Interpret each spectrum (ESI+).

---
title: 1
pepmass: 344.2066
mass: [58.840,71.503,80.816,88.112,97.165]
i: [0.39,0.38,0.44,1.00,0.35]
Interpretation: Tentative composition C17H30NO6+. This scan alone may not settle the call. Some main peaks are unassigned, so the spectrum may be mixed. Observed at 270 s. CE 30.

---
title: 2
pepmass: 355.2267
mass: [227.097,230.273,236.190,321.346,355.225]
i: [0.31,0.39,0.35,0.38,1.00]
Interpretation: Tentative composition C23H31O3+. This scan alone may not settle the call. Some main peaks are unassigned, so the spectrum may be mixed. The spectrum may be mixed. Observed at 270 s. CE 30.

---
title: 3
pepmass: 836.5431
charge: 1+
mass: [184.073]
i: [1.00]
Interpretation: Tentatively CCCc1oc(CCCCCCCCC(=O)OCC(COP(=O)([O-])OCC[N+](C)(C)C)OC(=O)CCCC=CCC=CCC=CCC=CCCCCCO)c(C)c1C or a related isomer (C46H78NO10P, [M+H]+). Class: Glycerophospholipids. Confidence 0.52. Observed at 270 s. CE 30.
Assigned peaks: 184.073 = C5H15NO4P+

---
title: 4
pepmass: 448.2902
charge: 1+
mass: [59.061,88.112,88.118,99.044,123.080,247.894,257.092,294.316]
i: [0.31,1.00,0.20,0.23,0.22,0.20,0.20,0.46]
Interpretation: Fragments with one fitting formula: 123.080 C8H11O+, 99.044 C5H7O2+, 88.112 C5H14N+, 59.061 C2H7N2+. No confident formula. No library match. Observed at 271 s. CE 30.

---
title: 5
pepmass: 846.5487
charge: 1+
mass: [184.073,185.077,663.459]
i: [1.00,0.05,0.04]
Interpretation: Tentative composition C44H81NO12P+. Confidence 0.81. Observed at 271 s. CE 30.
Assigned peaks: 184.073 = C5H15NO4P+

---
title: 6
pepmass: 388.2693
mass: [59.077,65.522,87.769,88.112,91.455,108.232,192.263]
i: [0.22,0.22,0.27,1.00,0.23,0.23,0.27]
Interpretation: Tentative composition C20H38NO6+. This scan alone may not settle the call. Some main peaks are unassigned, so the spectrum may be mixed. The spectrum may be mixed. Observed at 271 s. CE 30.

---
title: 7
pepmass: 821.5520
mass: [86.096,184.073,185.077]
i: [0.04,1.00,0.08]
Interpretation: Likely the lipid PC 38:7;O (C46H78NO9P, [M+H]+). The selected precursor is its M+1 isotope peak. Confidence 0.81. Observed at 271 s. CE 30.

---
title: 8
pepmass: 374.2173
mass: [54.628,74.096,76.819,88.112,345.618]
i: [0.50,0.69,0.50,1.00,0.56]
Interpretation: Tentative composition C18H32NO7+. This scan alone may not settle the call. Confidence 0.83. The spectrum may be mixed. Observed at 271 s. CE 30.
Assigned peaks: 74.096 = C4H12N+; 88.112 = C5H14N+

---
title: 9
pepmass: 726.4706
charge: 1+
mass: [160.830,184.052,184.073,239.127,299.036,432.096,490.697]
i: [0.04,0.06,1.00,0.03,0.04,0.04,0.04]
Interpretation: A weak lead: PS O-33:5, C39H68NO9P, [M+H]+. Confidence 0.55. Observed at 271 s. CE 30.
Assigned peaks: 184.073 = C5H15NO4P+

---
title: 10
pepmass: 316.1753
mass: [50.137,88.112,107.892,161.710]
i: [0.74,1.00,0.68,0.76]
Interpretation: The ion is C15H26NO6+. This scan alone may not settle the call. The spectrum may be mixed. Observed at 271 s. CE 30.

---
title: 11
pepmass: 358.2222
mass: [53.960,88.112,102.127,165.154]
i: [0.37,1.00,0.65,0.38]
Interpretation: Tentative composition C18H32NO6+. This scan alone may not settle the call. Confidence 0.80. The spectrum may be mixed. Observed at 272 s. CE 30.
Assigned peaks: 88.112 = C5H14N+; 102.127 = C6H16N+

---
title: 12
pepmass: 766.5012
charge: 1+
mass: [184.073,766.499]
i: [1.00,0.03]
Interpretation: Likely the lipid PC 34:6;O (C42H72NO9P, [M+H]+). Confidence 0.82. Observed at 272 s. CE 30.
Assigned peaks: 184.073 = C5H15NO4P+; 766.499 = precursor

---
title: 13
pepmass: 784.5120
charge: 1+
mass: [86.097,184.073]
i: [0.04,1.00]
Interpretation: A weak lead: PC 34:5;O2, C42H74NO10P, [M+H]+. Confidence 0.62. Observed at 272 s. CE 30.
Assigned peaks: 184.073 = C5H15NO4P+

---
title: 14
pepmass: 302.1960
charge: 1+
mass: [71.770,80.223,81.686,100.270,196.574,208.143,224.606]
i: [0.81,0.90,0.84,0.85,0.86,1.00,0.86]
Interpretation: Tentative composition C15H28NO5+. This scan alone may not settle the call. Some main peaks are unassigned, so the spectrum may be mixed. Observed at 272 s. CE 30.

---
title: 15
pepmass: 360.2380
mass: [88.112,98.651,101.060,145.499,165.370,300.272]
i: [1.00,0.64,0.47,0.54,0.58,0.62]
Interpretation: Tentative composition C18H34NO6+. This scan alone may not settle the call. Some main peaks are unassigned, so the spectrum may be mixed. Observed at 272 s. CE 30.

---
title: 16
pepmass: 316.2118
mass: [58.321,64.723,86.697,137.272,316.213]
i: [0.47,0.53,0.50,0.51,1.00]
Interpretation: Tentative composition C16H30NO5+. This scan alone may not settle the call. Some main peaks are unassigned, so the spectrum may be mixed. The spectrum may be mixed. Observed at 272 s. CE 30.

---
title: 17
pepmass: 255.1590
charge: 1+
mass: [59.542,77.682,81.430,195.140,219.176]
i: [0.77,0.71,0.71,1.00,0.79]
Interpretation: Tentative composition C14H23O4+. This scan alone may not settle the call. Some main peaks are unassigned, so the spectrum may be mixed. The spectrum may be mixed. Observed at 272 s. CE 30.

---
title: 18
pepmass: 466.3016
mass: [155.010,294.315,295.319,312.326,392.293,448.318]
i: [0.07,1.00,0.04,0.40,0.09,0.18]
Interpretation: Formula candidates: C22H44NO9+ 0.35. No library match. The spectrum may be mixed. Observed at 273 s. CE 30.

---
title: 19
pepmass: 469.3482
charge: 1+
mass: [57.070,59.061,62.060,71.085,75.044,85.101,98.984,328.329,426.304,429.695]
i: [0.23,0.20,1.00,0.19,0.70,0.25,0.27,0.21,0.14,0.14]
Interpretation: A weak lead: LPE O-18:0, C23H50NO6P, [M+H]+. The selected precursor is its M+1 isotope peak. Confidence 0.66. Observed at 273 s. CE 30.

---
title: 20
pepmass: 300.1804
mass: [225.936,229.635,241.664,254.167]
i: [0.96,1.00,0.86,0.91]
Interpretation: Tentative composition C15H26NO5+. This scan alone may not settle the call. Some main peaks are unassigned, so the spectrum may be mixed. Observed at 273 s. CE 30.

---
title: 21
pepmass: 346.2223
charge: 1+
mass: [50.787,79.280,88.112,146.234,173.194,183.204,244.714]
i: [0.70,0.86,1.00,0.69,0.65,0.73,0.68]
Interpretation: Tentative composition C17H32NO6+. This scan alone may not settle the call. Some main peaks are unassigned, so the spectrum may be mixed. Observed at 274 s. CE 30.

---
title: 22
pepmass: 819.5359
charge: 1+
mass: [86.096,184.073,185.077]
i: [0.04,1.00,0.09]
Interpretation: Likely the lipid PC 38:8;O (C46H76NO9P, [M+H]+). The selected precursor is its M+1 isotope peak. Confidence 0.87. Observed at 274 s. CE 30.

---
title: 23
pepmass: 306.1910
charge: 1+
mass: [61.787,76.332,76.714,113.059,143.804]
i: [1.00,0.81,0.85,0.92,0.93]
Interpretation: Tentative composition C14H28NO6+. This scan alone may not settle the call. Some main peaks are unassigned, so the spectrum may be mixed. Observed at 274 s. CE 30.

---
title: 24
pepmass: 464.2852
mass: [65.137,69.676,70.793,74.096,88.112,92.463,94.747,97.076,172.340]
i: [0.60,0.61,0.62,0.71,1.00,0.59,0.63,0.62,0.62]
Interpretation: Tentative composition C22H42NO9+. This ion alone may not settle the call. Some main peaks are unassigned, so the spectrum may be mixed. Observed at 274 s. CE 30.

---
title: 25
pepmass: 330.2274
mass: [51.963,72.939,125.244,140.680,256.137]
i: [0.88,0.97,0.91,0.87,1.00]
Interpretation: Tentative composition C17H32NO5+. This scan alone may not settle the call. Some main peaks are unassigned, so the spectrum may be mixed. The spectrum may be mixed. Observed at 274 s. CE 30.

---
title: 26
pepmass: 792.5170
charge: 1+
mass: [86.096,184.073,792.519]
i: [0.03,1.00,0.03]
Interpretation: A weak lead: PC 36:7;O, C44H74NO9P, [M+H]+. Confidence 0.67. Observed at 274 s. CE 30.
Assigned peaks: 184.073 = C5H15NO4P+; 792.519 = precursor

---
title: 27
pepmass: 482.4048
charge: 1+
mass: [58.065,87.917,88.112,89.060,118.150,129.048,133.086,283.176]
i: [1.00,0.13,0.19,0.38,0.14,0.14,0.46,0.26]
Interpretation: Tentative composition C25H56NO7+. Confidence 0.76. The spectrum may be mixed. Observed at 274 s. CE 30.
Assigned peaks: 283.176 = C12H27O7+

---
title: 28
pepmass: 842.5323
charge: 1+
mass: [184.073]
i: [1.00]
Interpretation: Tentative composition C46H78NNaO9P+. This ion alone may not settle the call. Confidence 0.80. Observed at 275 s. CE 30.

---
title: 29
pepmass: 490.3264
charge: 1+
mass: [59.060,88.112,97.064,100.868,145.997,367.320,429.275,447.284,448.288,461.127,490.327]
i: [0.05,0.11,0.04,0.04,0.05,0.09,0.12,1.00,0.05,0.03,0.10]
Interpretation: Likely the lipid LPE O-18:0 (C23H50NO6P, [M+Na]+). Confidence 0.81. Observed at 275 s. CE 30.
Assigned peaks: 88.112 = C5H14N+; 145.997 = C2H6NNaO3P+; 447.284 = C21H45NaO6P+ loss of C2H5N; 490.327 = precursor

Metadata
Organism or sample type: Caenorhabditis elegans
Instrument: Thermo Orbitrap ID-X Tribrid
Medium: NGM plates with OP50, 51 mM NaCl
Material: whole worms (day 1 adults)
Time: day 1 adult
Genotype: wild type
Method: positive mode lipidomics, C18
Sample metadata: sample source: C.Elegans tissue
Study: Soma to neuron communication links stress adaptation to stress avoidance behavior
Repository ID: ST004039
